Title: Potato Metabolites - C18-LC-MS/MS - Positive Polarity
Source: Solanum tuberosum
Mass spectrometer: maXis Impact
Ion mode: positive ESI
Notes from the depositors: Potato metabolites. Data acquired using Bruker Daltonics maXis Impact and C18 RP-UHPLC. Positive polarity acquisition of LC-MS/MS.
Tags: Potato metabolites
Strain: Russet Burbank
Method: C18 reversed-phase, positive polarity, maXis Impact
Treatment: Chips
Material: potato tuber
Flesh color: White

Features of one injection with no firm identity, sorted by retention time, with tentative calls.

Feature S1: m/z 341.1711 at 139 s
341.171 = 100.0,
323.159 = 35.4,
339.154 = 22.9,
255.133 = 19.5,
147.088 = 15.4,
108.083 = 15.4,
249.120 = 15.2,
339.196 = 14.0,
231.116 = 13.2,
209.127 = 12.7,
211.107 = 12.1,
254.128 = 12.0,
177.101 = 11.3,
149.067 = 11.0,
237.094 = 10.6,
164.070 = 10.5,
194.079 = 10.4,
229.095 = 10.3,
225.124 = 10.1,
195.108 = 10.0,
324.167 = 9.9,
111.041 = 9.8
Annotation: Mass differences fit H2O to 323.159, C5H8O4 to 209.127. Formula candidates: C16H25N2O6+ (71% of fragment height). The first would be C16H24N2O6 as [M+H]+. Under C16H25N2O6+: main product ions: 323.159 C16H23N2O5+, 255.133 C12H19N2O4+, 229.095 C13H13N2O2+, 225.124 C11H17N2O3+, 211.107 C10H15N2O3+, 209.127 C11H17N2O2+, 177.101 C10H13N2O+, 164.070 C9H10NO2+.

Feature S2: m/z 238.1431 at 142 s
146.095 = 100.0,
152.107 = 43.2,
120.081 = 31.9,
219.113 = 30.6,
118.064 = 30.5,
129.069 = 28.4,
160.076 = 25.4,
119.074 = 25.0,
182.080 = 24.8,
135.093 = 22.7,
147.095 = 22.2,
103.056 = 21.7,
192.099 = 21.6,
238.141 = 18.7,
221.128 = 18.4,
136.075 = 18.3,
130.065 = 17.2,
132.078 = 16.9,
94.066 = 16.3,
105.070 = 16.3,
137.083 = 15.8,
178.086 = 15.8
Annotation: Ion C13H20NO3+, likely [M+H]+ of C13H19NO3; structure open.
Peaks:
- 238.141 = C13H20NO3+ precursor
- 182.080 = C9H12NO3+
- 178.086 = C10H12NO2+
- 160.076 = C10H10NO+
- 152.107 = C9H14NO+
- 146.095 = C10H12N+
- 137.083 = C8H11NO+•
- 136.075 = C8H10NO+
- 130.065 = C9H8N+
- 129.069 = C10H9+
- 120.081 = C8H10N+
- 119.074 = C8H9N+•
- 118.064 = C8H8N+
- 105.070 = C8H9+
- 94.066 = C6H8N+

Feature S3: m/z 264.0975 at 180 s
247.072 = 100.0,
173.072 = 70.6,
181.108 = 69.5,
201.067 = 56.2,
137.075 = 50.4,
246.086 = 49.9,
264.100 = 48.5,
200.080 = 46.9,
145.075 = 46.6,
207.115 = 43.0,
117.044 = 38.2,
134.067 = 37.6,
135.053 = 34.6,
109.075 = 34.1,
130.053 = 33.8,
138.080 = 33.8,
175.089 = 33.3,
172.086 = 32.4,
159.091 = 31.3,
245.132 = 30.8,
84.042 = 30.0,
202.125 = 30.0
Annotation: Tentative composition C12H14N3O4+.

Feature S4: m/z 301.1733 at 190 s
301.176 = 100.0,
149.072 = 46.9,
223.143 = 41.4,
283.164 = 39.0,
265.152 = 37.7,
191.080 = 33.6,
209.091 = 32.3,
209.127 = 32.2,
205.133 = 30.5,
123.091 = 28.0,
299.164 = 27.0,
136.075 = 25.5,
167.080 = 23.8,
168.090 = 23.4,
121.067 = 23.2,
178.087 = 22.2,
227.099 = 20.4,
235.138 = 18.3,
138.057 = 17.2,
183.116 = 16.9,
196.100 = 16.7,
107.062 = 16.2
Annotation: Mass differences fit H2O to 283.164, 2 H2O to 265.152. Low-mass fragments fit 123.091 C7H11N2+. Formula candidates: C14H25N2O5+ (53% of fragment height).

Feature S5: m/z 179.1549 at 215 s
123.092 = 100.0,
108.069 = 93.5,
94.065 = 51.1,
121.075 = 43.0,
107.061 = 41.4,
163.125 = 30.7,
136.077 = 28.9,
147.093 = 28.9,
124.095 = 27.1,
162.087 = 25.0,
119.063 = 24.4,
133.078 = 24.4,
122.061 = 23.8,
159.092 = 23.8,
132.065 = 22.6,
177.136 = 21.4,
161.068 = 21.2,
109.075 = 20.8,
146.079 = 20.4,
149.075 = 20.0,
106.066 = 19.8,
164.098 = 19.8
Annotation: Ion C11H19N2+, likely [M+H]+ of C11H18N2; structure open. Some main peaks are unassigned, so the spectrum may be mixed.

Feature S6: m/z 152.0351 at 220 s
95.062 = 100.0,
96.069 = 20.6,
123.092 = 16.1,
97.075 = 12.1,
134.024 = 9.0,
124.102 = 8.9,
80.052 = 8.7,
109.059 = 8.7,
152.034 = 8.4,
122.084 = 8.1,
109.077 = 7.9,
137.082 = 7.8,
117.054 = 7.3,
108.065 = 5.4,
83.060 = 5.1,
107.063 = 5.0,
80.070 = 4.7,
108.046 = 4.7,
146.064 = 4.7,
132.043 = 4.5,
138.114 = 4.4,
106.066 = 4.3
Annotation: Not annotated.

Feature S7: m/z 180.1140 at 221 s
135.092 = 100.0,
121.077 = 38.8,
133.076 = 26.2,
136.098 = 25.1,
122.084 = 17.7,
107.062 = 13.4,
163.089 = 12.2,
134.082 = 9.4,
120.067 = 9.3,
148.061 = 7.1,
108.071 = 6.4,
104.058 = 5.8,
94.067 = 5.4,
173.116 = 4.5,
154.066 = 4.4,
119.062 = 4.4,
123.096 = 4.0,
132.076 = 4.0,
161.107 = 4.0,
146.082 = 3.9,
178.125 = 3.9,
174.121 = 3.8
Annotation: Ion C9H14N3O+, likely [M+H]+ of C9H13N3O; structure open. This scan alone may not settle the call.
Peaks:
- 133.076 = C8H9N2+
- 122.084 = C7H10N2+•
- 119.062 = C7H7N2+
- 107.062 = C6H7N2+

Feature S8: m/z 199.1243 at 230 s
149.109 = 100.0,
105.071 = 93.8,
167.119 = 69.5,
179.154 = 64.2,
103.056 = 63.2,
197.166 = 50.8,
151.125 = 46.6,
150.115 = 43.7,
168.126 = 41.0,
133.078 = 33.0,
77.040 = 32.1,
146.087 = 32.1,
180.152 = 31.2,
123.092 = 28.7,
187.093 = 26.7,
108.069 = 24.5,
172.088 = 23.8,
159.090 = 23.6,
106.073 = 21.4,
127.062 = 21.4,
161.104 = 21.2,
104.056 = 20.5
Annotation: Low-mass fragments fit 105.071 C8H9+.

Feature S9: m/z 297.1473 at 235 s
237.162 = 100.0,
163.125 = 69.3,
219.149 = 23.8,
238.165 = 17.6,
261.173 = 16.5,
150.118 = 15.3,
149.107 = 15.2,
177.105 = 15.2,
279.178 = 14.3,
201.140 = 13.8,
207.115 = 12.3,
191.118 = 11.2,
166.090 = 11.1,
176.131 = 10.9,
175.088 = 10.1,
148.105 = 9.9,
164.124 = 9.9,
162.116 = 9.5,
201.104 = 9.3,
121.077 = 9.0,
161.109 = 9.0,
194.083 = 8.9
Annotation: Low-mass fragments fit 149.107 C9H13N2+. Formula candidates: C12H26O6P+ (69% of fragment height).

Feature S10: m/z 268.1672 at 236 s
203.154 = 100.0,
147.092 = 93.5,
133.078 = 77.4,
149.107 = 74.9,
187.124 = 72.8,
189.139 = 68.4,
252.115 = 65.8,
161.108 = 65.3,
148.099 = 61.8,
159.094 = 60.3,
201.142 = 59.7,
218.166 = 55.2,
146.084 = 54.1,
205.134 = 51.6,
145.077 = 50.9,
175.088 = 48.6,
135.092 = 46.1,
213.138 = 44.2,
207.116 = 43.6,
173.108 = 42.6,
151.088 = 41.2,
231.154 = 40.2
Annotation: Not annotated.

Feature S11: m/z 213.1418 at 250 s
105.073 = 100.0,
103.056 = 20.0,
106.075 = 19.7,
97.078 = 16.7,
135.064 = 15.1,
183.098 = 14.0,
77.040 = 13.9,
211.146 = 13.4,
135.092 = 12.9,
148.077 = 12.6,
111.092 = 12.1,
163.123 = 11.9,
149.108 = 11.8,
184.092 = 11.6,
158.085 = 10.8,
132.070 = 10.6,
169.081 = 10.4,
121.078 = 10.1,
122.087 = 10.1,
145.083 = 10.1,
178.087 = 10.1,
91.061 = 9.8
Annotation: Low-mass fragments fit 111.092 C6H11N2+. Formula candidates: C11H21N2S+ (35% of fragment height).

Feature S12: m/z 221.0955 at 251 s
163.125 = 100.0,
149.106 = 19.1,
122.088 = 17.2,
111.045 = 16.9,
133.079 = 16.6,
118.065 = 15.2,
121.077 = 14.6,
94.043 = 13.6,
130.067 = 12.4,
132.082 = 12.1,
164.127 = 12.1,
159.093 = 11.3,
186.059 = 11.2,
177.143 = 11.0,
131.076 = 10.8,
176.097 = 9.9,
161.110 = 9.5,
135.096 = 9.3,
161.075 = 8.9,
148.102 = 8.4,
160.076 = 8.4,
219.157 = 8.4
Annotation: Mass differences fit H2O + NH3 to 186.059.

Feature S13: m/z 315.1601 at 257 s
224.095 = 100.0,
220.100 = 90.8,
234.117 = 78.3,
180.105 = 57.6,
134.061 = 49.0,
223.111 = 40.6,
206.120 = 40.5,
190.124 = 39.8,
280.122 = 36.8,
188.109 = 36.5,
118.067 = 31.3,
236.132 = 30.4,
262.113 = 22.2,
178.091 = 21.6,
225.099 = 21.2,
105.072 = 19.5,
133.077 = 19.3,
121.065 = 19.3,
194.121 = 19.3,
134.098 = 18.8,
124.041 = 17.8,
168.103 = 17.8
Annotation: Mass differences fit H2O + NH3 to 280.122, C3H9NO2 to 224.095.

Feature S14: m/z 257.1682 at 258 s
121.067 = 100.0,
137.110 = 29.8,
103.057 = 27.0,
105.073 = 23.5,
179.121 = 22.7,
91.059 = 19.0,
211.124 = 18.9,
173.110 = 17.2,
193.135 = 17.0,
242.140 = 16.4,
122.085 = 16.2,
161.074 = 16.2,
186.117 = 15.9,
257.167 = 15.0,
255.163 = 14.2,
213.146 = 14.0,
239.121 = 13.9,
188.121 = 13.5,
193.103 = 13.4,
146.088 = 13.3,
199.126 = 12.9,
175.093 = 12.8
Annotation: Mass differences fit C6H6 to 179.121. Formula candidates: C13H25N2OS+ (54% of fragment height).

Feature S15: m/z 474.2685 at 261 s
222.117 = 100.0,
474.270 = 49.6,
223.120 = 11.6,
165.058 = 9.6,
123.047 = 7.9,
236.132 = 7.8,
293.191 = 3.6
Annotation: Formula candidates: C27H40NO4S+ (100% of fragment height). The first would be C27H39NO4S as [M+H]+. Under C27H40NO4S+: fragments: 236.132 C10H22NO3S+, 222.117 C9H20NO3S+, 165.058 C6H13O3S+, 123.047 C4H11O2S+.
